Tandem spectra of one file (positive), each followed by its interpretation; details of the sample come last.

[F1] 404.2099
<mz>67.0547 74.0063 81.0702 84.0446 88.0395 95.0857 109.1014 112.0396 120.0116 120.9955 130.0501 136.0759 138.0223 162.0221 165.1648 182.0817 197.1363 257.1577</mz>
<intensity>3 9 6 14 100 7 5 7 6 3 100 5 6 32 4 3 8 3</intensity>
<ion>"" "C2H4NS+" "C6H9+" "C4H6NO+" "C3H6NO2+" "C7H11+" "C8H13+" "C5H6NO2+" "C3H6NO2S+" "" "C5H8NO3+" "C8H10NO+" "C3H8NO3S+" "C5H8NO3S+" "C12H21+" "" "C12H21S+" ""</ion>
Best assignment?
Best ion formula, uncertain: C19H34NO6S+. This ion alone may not settle the call. tR 5.1 min.

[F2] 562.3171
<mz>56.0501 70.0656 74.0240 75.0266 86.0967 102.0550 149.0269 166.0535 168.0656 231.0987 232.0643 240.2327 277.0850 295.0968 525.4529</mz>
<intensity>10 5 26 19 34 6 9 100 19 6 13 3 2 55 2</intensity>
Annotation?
Low-mass fragments fit 168.0656 C8H10NO3+, 102.0550 C4H8NO2+, 86.0967 C5H12N+, 74.0240 C2H4NO2+. Often a marker: 86.0967 (leucine or isoleucine immonium); isomers are possible. tR 5.1 min.

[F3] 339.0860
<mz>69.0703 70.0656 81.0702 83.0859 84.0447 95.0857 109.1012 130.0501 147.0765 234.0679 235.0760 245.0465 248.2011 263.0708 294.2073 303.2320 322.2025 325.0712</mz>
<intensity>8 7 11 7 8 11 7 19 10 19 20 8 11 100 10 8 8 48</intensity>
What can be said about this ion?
Low-mass fragments fit 147.0765 C5H11N2O3+, 130.0501 C5H8NO3+, 109.1012 C8H13+, 95.0857 C7H11+, 84.0447 C4H6NO+, 83.0859 C6H11+, 81.0702 C6H9+, 70.0656 C4H8N+, 69.0703 C5H9+. Tentative formulas, best first: C11H19N2O8S+ 0.25. tR 5.0 min.

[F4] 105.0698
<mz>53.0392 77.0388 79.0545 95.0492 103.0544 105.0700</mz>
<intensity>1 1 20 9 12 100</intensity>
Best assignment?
Composition C8H9+; not identified further. tR 5.1 min.

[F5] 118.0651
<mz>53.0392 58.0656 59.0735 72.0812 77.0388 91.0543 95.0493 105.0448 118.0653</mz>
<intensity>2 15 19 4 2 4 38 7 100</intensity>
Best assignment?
Composition C8H8N+; not identified further. tR 5.1 min.

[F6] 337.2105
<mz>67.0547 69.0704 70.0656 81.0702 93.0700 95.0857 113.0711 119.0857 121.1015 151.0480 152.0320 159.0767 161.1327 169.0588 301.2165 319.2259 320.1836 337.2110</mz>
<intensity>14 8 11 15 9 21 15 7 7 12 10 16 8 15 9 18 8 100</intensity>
<ion>"C5H7+" "C5H9+" "C4H8N+" "C6H9+" "C7H9+" "C7H11+" "C5H9N2O+" "C9H11+" "C9H13+" "C5H8N2NaO2+" "C5H7NNaO3+" "C6H11N2O3+" "C12H17+" "C5H10N2NaO3+" "" "" "C16H27NNaO4+ loss of NH3" "precursor"</ion>
Best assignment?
Tentatively 5-amino-5-oxo-2-(undecanoylamino)pentanoic acid, CCCCCCCCCCC(=O)NC(CCC(N)=O)C(=O)O or a related isomer (C16H30N2O4, [M+Na]+). Likely class: Carboxylic acids and derivatives. This ion alone may not settle the call. tR 4.9 min.

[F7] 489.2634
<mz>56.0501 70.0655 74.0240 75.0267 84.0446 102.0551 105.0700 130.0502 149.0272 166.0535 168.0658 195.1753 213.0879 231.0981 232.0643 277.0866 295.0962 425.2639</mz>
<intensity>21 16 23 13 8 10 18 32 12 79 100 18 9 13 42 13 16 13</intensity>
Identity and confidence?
Tentative formulas, best first: C23H41N2O7S+ 0.51. Assuming C23H41N2O7S+: fragment formulas: 425.2639 C22H37N2O6+, 295.0962 C10H19N2O6S+, 277.0866 C10H17N2O5S+, 232.0643 C9H14NO4S+, 231.0981 C9H15N2O5+, 213.0879 C9H13N2O4+, 195.1753 C13H23O+, 168.0658 C8H10NO3+, 166.0535 C5H12NO3S+, 149.0272 C5H9O3S+, 130.0502 C5H8NO3+, 105.0700 C8H9+, 102.0551 C4H8NO2+, 84.0446 C4H6NO+, 75.0267 C3H7S+, 74.0240 C2H4NO2+, 70.0655 C4H8N+, 56.0501 C3H6N+. tR 5.0 min.

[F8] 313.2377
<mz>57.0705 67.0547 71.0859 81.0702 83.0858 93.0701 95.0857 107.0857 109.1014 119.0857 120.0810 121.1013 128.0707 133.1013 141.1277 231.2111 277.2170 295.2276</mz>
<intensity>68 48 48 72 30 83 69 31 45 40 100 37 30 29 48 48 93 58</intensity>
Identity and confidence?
Mass differences fit H2O to 295.2276, 2 H2O to 277.2170. Low-mass fragments fit 141.1277 C9H17O+, 121.1013 C9H13+, 120.0810 C8H10N+, 109.1014 C8H13+, 107.0857 C8H11+, 95.0857 C7H11+, 93.0701 C7H9+, 83.0858 C6H11+, 81.0702 C6H9+, 71.0859 C5H11+, 67.0547 C5H7+, 57.0705 C4H9+. Often a marker: 120.0810 (phenylalanine immonium); isomers are possible. tR 5.2 min.

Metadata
Organism listed for the study: Bacteria
Acquired on: Q Exactive
Treatment: iron added
Strain: JB182
Dataset: Cheese culture extracts 20190516
